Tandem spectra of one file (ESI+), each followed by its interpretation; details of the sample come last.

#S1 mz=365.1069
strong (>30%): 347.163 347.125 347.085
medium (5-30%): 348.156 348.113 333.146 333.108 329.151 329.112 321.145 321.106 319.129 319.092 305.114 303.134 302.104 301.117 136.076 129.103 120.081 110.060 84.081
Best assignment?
Likely metal adduct ion. (p = 0.51). Retention time: 41 s.

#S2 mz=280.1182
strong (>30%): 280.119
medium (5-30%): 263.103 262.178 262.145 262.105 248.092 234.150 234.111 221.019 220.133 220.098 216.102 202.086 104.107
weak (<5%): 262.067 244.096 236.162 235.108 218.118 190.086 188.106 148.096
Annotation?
Best ion formula, uncertain: C14H18NO5+. Retention time: 41 s.

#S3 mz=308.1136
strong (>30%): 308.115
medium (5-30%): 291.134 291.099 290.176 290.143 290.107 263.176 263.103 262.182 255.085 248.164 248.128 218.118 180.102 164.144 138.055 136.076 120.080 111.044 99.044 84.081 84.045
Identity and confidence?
Low-mass fragments fit 138.055 C7H8NO2+, 136.076 C8H10NO+, 120.080 C8H10N+, 111.044 C6H7O2+, 99.044 C5H7O2+, 84.081 C5H10N+, 84.045 C4H6NO+. No confident formula. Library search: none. Retention time: 41 s.

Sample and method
Source given for the study: Ocean Environmental Samples
Mass spectrometer: Q Exactive
Study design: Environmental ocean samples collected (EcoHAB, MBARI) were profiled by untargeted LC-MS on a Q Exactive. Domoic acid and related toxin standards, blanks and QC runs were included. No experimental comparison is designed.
Method: Q Exactive
Data set: 220420 EcoHABMBARI0421 EnvMetabOrbi
Tags: Ocean
Repository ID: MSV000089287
